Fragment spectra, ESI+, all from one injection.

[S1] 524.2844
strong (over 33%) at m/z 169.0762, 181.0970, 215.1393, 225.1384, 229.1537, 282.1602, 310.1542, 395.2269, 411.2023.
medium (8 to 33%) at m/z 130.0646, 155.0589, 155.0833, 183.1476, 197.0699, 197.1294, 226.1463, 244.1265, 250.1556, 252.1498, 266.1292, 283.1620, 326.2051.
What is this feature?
Formula: undetermined. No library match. Retention 239 s.

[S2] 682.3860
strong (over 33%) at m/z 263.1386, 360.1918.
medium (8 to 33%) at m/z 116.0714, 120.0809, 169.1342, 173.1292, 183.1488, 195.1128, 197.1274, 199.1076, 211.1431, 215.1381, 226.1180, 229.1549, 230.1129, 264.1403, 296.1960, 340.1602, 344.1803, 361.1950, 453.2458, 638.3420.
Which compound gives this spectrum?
Small ions: 116.0714 C5H10NO2+. Formula: undetermined. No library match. Retention 264 s.

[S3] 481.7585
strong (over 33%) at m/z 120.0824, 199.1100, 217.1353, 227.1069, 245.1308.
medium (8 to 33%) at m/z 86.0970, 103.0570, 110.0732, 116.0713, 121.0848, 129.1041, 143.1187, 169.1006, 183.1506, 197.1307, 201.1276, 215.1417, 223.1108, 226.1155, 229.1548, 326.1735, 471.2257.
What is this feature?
Small ions: 129.1041 C6H13N2O+, 116.0713 C5H10NO2+, 86.0970 C5H12N+. Formula: undetermined. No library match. Retention 248 s.

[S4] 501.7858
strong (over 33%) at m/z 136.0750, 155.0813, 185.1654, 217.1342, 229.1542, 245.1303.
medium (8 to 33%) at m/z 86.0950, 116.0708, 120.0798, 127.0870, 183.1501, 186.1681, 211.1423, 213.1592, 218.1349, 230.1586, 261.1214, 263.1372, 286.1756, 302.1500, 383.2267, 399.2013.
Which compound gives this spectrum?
Small ions: 116.0708 C5H10NO2+, 86.0950 C5H12N+. Formula: undetermined. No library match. Retention 259 s.

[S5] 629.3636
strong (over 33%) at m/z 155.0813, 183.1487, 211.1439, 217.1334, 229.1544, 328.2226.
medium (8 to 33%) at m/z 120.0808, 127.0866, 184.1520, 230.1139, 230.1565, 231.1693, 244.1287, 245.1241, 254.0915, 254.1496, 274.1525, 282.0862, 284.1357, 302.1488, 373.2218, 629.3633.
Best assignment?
[M+H]+ of C32H48N6O7; a weak lead is CCC(C)C(NC(=O)C1CCCN1C(=O)C(Cc1ccccc1)NC(=O)C1CCCN1C(=O)CN)C(=O)NC(C(=O)O)C(C)C or something close to it. Likely class: Polypeptides. Estimated probability 0.51. Retention 235 s.
Fragment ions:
- 120.0808 C8H10N+
- 127.0866 C6H11N2O+
- 155.0813 C7H11N2O2+
- 183.1487 C10H19N2O+
- 211.1439 C11H19N2O2+
- 217.1334 C13H17N2O+
- 229.1544 C11H21N2O3+
- 230.1139 C9H16N3O4+
- 231.1693 C11H23N2O3+
- 244.1287 C10H18N3O4+
- 245.1241 C9H17N4O4+
- 254.1496 C12H20N3O3+
- 284.1357 C11H18N5O4+
- 629.3633 C32H49N6O7+ (precursor)
Candidates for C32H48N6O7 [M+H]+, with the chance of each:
- CCC(C)C(NC(=O)C1CCCN1C(=O)C(Cc1ccccc1)NC(=O)C1CCCN1C(=O)CN)C(=O)NC(C(=O)O)C(C)C, p=0.33
- CC(C)CC(NC(=O)C1CCCN1C(=O)C(Cc1ccccc1)NC(=O)C1CCCN1C(=O)CN)C(=O)NC(C(=O)O)C(C)C (in silico), p=0.04
- other, p=0.63

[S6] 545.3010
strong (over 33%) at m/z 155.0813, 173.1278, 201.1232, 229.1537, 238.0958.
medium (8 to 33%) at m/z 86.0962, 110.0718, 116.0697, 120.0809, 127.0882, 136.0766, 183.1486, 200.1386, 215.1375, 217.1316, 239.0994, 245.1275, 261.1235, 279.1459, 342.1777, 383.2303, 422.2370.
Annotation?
Small ions: 116.0697 C5H10NO2+, 86.0962 C5H12N+. Formula: undetermined. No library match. Retention 261 s.

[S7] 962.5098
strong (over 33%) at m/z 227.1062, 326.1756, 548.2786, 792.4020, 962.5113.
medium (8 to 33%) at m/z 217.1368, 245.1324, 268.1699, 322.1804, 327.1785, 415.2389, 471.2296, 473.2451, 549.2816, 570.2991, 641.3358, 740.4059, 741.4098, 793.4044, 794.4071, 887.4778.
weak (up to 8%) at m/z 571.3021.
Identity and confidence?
Tentative composition C48H68N9O12+. This scan alone may not settle the call. Estimated probability 0.70. Retention 246 s.

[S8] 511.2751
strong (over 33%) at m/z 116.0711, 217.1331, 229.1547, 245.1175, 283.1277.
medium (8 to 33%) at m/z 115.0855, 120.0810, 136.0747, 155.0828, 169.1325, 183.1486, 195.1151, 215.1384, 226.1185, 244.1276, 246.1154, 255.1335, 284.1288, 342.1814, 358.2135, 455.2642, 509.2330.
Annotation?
C24H39N4O8+; most likely C24H38N4O8 as [M+H]+. No structure assigned. This scan alone may not settle the call. Estimated probability 0.73. Retention 241 s.
Fragment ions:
- 115.0855 C5H11N2O+
- 116.0711 C5H10NO2+
- 120.0810 C8H10N+
- 136.0747 C8H10NO+
- 155.0828 C7H11N2O2+
- 169.1325 C9H17N2O+
- 183.1486 C10H19N2O+
- 215.1384 C10H19N2O3+
- 217.1331 C13H17N2O+
- 226.1185 C10H16N3O3+
- 229.1547 C11H21N2O3+
- 244.1276 C10H18N3O4+
- 245.1175 C15H17O3+
- 255.1335 C12H19N2O4+
- 358.2135 C20H28N3O3+ (C4H11NO5 lost)

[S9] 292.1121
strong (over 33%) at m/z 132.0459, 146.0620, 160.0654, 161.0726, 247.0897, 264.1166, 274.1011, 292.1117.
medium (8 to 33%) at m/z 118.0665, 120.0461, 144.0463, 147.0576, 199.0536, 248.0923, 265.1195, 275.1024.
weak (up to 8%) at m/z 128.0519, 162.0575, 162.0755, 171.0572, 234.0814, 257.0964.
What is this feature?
C17H14N3O2+; most likely C17H13N3O2 as [M+H]+. No structure assigned. Retention 246 s.

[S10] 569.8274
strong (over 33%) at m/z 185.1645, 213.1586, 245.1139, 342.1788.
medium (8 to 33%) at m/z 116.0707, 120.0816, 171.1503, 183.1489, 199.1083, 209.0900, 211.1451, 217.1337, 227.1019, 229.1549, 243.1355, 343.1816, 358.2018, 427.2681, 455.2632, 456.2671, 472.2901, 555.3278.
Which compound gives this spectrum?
Small ions: 116.0707 C5H10NO2+. Formula: undetermined. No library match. Retention 254 s.

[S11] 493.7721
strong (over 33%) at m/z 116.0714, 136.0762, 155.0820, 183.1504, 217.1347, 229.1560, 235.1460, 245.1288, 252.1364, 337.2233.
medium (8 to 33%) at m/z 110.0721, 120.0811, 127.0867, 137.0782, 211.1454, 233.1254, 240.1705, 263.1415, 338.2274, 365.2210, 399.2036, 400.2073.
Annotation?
Small ions: 116.0714 C5H10NO2+. Formula: undetermined. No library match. Retention 250 s.

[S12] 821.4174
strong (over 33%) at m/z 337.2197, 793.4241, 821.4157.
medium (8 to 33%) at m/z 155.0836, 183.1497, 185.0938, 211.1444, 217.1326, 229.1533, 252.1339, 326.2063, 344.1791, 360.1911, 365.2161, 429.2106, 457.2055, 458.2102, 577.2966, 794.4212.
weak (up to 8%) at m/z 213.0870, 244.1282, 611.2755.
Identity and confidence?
C41H57N8O10+; most likely C41H56N8O10 as [M+H]+. No structure assigned. Estimated probability 0.78. Retention 270 s.
Fragment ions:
- 183.1497 C10H19N2O+
- 185.0938 C8H13N2O3+
- 211.1444 C11H19N2O2+
- 217.1326 C13H17N2O+
- 252.1339 C12H18N3O3+
- 793.4241 C40H57N8O9+ (CO lost)
- 821.4157 C41H57N8O10+ (precursor)

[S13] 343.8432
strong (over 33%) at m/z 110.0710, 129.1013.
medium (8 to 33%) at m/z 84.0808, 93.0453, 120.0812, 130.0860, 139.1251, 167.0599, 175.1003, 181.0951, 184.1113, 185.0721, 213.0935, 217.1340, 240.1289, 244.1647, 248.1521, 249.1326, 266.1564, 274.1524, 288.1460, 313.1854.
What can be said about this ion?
Small ions: 84.0808 C5H10N+. Formula: undetermined. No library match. Retention 254 s.

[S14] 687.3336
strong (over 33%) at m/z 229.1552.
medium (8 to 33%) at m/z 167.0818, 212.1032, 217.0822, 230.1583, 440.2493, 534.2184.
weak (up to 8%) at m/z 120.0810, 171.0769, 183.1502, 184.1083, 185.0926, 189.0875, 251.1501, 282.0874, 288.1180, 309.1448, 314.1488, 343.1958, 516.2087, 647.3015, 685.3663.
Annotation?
Formula: undetermined. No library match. Retention 233 s.

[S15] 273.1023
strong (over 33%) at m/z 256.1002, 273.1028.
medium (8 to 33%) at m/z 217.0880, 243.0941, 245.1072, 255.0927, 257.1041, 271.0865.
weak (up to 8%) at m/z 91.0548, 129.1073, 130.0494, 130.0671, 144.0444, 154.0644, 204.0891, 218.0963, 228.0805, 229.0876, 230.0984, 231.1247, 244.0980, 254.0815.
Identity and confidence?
C18H13N2O+; most likely C18H12N2O as [M+H]+. No structure assigned. Estimated probability 0.88. Retention 242 s.
Fragment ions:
- 91.0548 C7H7+ (C11H6N2O lost)
- 130.0671 C9H8N+ (C9H5NO lost)
- 144.0444 C9H6NO+ (C9H7N lost)
- 154.0644 C11H8N+ (C7H5NO lost)
- 218.0963 C16H12N+ (C2HNO lost)
- 228.0805 C17H10N+ (CH3NO lost)
- 230.0984 C17H12N+ (HNCO lost)
- 243.0941 C17H11N2+ (CH2O lost)
- 245.1072 C17H13N2+ (CO lost)
- 255.0927 C18H11N2+ (H2O lost)
- 273.1028 C18H13N2O+ (precursor)
Candidates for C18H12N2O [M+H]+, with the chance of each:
- 5,7-dihydroindolo[2,3-b]carbazol-6-ol, Oc1c2[nH]c3ccccc3c2cc2c1[nH]c1ccccc12, p=0.34
- 3-(quinolin-4-ylmethylidene)-1H-indol-2-one, O=C1Nc2ccccc2C1=Cc1ccnc2ccccc12, p=0.08
- other, p=0.58

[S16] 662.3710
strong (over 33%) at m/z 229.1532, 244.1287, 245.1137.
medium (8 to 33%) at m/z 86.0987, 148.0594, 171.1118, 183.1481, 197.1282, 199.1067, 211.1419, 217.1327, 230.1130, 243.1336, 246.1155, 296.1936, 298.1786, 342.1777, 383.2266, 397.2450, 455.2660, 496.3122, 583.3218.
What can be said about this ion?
Formula: undetermined. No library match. Retention 252 s.

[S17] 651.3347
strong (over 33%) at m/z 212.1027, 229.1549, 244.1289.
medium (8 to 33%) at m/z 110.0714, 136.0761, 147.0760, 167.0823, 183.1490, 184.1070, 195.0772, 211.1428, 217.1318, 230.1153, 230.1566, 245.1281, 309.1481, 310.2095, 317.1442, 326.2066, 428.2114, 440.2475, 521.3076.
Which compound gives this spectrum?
C30H47N6O10+; most likely C30H46N6O10 as [M+H]+. No structure assigned. This scan alone may not settle the call. Estimated probability 0.89. Retention 240 s.
Fragment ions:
- 110.0714 C5H8N3+
- 136.0761 C8H10NO+
- 147.0760 C5H11N2O3+
- 167.0823 C8H11N2O2+
- 183.1490 C10H19N2O+
- 184.1070 C8H14N3O2+
- 195.0772 C9H11N2O3+
- 212.1027 C9H14N3O3+
- 229.1549 C11H21N2O3+
- 244.1289 C10H18N3O4+
- 245.1281 C14H17N2O2+

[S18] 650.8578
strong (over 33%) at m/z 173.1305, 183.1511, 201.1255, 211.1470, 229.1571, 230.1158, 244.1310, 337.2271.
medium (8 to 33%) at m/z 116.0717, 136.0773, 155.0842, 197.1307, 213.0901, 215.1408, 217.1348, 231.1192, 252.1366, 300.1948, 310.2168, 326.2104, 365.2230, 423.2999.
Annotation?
Small ions: 116.0717 C5H10NO2+. Formula: undetermined. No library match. Retention 248 s.

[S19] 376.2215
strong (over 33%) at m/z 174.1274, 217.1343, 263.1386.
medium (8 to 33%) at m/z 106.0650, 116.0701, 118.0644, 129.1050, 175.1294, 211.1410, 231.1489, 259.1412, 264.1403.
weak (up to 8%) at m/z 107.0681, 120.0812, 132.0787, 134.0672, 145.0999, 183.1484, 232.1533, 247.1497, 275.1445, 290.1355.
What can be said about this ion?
Tentative composition C20H30N3O4+. This scan alone may not settle the call. Estimated probability 0.86. Retention 254 s.
Fragment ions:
- 106.0650 C7H8N+
- 116.0701 C5H10NO2+
- 118.0644 C8H8N+
- 120.0812 C8H10N+
- 145.0999 C11H13+
- 174.1274 C12H16N+
- 183.1484 C10H19N2O+ (C10H11NO3 lost)
- 217.1343 C13H17N2O+ (C7H13NO3 lost)
- 231.1489 C14H19N2O+ (C6H11NO3 lost)
- 247.1497 C19H19+ (CH11N3O4 lost)
- 259.1412 C15H19N2O2+ (C5H11NO2 lost)
- 263.1386 C14H19N2O3+ (C6H11NO lost)
- 290.1355 C16H20NO4+ (C4H10N2 lost)

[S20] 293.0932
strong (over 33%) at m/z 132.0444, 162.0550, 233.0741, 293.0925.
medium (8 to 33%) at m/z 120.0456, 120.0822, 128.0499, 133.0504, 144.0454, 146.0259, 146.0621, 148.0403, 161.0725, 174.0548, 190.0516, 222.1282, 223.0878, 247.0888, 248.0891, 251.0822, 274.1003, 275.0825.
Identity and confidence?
C17H13N2O3+; most likely C17H12N2O3 as [M+H]+. No structure assigned. Estimated probability 0.85. Retention 250 s.
Fragment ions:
- 120.0456 C7H6NO+ (C10H7NO2 lost)
- 128.0499 C9H6N+ (C8H7NO3 lost)
- 132.0444 C8H6NO+ (C9H7NO2 lost)
- 144.0454 C9H6NO+ (C8H7NO2 lost)
- 148.0403 C8H6NO2+ (C9H7NO lost)
- 161.0725 C9H9N2O+ (C8H4O2 lost)
- 162.0550 C9H8NO2+ (C8H5NO lost)
- 174.0548 C10H8NO2+ (C7H5NO lost)
- 190.0516 C10H8NO3+ (C7H5N lost)
- 223.0878 C14H11N2O+ (C3H2O2 lost)
- 247.0888 C16H11N2O+ (CH2O2 lost)
- 251.0822 C15H11N2O2+ (C2H2O lost)
- 275.0825 C17H11N2O2+ (H2O lost)
- 293.0925 C17H13N2O3+ (precursor)
Candidates, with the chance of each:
- O=C1CC2(O)c3ccccc3N3C(=O)c4ccccc4N1C32 as [M+H]+, p=0.18
- 2-[(2,5-dioxo-1-phenylpyrrolidin-3-yl)amino]benzoic acid, O=C(O)c1ccccc1NC1CC(=O)N(c2ccccc2)C1=O as [M+H-H2O]+, p=0.07
- 3-(1,2-benzoxazol-3-yl)-1-phenylpyrrolidine-2,5-dione, O=C1CC(c2noc3ccccc23)C(=O)N1c1ccccc1 as [M+H]+, p=0.04
- other, p=0.71

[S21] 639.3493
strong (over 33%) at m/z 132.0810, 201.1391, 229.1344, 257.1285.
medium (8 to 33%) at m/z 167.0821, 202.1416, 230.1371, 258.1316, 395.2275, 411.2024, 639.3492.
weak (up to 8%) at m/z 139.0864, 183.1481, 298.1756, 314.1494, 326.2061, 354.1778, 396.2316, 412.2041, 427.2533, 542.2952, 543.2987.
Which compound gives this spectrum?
C33H47N6O7+; most likely C33H46N6O7 as [M+H]+. No structure assigned. Estimated probability 0.80. Retention 230 s.
Fragment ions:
- 132.0810 C9H10N+
- 139.0864 C7H11N2O+
- 167.0821 C8H11N2O2+
- 201.1391 C13H17N2+
- 229.1344 C14H17N2O+
- 257.1285 C15H17N2O2+
- 542.2952 C28H40N5O6+ (C5H7NO lost)
- 639.3492 C33H47N6O7+ (precursor)

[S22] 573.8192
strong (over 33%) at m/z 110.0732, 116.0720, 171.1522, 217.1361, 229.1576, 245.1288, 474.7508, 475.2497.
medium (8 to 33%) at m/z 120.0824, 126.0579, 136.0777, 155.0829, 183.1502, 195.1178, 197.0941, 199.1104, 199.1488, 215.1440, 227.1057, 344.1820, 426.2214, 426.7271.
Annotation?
Small ions: 116.0720 C5H10NO2+. Formula: undetermined. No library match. Retention 247 s.

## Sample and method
Source given for the study: environmental samples
Acquired on: maXis
Preparation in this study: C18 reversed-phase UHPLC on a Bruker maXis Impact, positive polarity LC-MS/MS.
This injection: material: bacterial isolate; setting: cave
Data set: Cave Bacteria Metabolic Profiling
Accession: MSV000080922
